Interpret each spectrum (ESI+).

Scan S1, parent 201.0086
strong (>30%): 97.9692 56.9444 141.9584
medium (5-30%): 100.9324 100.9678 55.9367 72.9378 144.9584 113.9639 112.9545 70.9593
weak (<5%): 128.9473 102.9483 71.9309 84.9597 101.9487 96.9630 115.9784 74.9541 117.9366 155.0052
Reads as inorganic or metal-containing ion. Estimated probability 0.80. RT 14.3 min.

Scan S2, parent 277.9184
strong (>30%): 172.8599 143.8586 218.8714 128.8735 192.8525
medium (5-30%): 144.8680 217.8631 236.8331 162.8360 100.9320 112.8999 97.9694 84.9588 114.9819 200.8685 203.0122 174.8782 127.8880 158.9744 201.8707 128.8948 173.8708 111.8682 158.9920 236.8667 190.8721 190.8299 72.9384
Reads as inorganic or metal-containing ion. Estimated probability 0.80. RT 14.3 min.

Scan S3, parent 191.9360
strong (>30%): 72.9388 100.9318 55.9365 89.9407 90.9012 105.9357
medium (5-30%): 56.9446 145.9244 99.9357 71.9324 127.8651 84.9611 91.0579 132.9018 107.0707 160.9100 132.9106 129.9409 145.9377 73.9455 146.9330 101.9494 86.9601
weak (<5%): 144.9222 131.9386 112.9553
Reads as inorganic or metal-containing ion. Estimated probability 0.80. RT 14.3 min.

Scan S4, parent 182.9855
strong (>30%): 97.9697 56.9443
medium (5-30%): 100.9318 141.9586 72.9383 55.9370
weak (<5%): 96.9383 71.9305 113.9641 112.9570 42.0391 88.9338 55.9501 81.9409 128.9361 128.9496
Likely iron adduct ion: FeC5H7N2O2+. Estimated probability 0.81. RT 14.2 min.

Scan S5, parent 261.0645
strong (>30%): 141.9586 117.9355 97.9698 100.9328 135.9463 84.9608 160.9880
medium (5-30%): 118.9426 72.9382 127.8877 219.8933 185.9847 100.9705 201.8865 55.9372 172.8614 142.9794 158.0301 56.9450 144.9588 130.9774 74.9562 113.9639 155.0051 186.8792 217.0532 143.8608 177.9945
Reads as inorganic or metal-containing ion. Estimated probability 0.80. RT 14.3 min.

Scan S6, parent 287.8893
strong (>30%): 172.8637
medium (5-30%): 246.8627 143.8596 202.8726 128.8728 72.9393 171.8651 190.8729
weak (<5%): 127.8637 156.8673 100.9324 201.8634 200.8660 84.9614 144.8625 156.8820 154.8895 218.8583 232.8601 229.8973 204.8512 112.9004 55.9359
Reads as inorganic or metal-containing ion. Estimated probability 0.80. RT 14.2 min.

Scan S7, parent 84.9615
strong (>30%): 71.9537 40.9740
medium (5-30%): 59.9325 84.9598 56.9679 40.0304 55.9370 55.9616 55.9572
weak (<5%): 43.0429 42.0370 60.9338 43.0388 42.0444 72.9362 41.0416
Reads as inorganic or metal-containing ion. Estimated probability 0.80. RT 14.3 min.

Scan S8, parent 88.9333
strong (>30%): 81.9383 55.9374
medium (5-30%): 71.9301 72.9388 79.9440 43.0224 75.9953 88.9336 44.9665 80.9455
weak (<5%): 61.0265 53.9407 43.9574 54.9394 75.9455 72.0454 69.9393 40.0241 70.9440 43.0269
Reads as inorganic or metal-containing ion. Estimated probability 0.80. RT 14.2 min.

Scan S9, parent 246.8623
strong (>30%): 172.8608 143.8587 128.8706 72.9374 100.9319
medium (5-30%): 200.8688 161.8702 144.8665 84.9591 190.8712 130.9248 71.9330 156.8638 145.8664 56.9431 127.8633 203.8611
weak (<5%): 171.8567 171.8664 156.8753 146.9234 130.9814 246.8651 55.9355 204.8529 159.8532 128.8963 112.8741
Reads as inorganic or metal-containing ion. Estimated probability 0.80. RT 14.3 min.

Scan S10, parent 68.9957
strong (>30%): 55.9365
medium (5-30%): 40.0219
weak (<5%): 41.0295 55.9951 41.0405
Reads as inorganic or metal-containing ion. Estimated probability 0.80. RT 14.2 min.

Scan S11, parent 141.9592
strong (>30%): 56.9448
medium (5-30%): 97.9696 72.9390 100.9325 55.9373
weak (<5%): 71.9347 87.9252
Reads as inorganic or metal-containing ion. Estimated probability 0.80. RT 14.2 min.

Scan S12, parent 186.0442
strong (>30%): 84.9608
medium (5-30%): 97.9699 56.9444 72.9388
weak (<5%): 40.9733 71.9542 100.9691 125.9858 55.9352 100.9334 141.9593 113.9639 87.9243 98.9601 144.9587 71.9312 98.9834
Reads as inorganic or metal-containing ion. Estimated probability 0.80. RT 14.2 min.

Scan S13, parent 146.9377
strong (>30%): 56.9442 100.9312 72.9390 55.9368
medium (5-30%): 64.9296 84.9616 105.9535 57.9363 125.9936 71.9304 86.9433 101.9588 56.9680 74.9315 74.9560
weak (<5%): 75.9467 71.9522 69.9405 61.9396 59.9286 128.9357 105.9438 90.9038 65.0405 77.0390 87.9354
Reads as inorganic or metal-containing ion. Estimated probability 0.80. RT 14.2 min.

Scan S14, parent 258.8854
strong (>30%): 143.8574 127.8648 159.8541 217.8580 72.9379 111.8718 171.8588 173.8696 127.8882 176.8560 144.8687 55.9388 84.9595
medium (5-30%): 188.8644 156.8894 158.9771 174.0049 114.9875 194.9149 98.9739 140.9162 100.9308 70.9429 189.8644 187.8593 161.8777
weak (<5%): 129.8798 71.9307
Reads as inorganic or metal-containing ion. Estimated probability 0.80. RT 14.3 min.

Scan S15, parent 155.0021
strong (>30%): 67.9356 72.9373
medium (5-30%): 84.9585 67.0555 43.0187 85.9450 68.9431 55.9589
Reads as inorganic or metal-containing ion. Estimated probability 0.80. RT 14.3 min.

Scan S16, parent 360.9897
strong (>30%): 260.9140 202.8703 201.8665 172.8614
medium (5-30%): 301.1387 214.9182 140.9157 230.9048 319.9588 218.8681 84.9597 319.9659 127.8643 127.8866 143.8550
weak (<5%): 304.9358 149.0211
Reads as inorganic or metal-containing ion. Estimated probability 0.80. RT 14.3 min.

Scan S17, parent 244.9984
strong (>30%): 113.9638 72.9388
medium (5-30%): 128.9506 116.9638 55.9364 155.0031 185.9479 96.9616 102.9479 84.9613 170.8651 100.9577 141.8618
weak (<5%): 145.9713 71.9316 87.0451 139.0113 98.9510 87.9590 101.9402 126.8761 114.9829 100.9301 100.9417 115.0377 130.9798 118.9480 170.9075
Reads as metal adduct ion. Estimated probability 0.56. RT 14.3 min.

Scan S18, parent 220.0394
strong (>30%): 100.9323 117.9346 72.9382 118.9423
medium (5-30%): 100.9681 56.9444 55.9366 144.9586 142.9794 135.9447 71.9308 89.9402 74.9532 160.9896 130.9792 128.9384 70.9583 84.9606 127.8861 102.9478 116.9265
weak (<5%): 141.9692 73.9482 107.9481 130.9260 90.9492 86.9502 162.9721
Reads as inorganic or metal-containing ion. Estimated probability 0.80. RT 14.3 min.

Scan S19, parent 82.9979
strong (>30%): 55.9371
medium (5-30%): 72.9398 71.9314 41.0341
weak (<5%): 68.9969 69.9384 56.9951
Reads as inorganic or metal-containing ion. Estimated probability 0.80. RT 14.2 min.

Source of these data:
Source given for the study: unidentified soil organisms
Acquired on: TripleTOF 5600
Study design: Untargeted metabolomics of soil samples was used to study how soil metabolites change under different nitrogen deposition conditions.
Material: soil
Method: positive mode, TripleTOF 5600
Study: Nitrogen deposition soil samples
Keywords: untargeted soil metabolomics
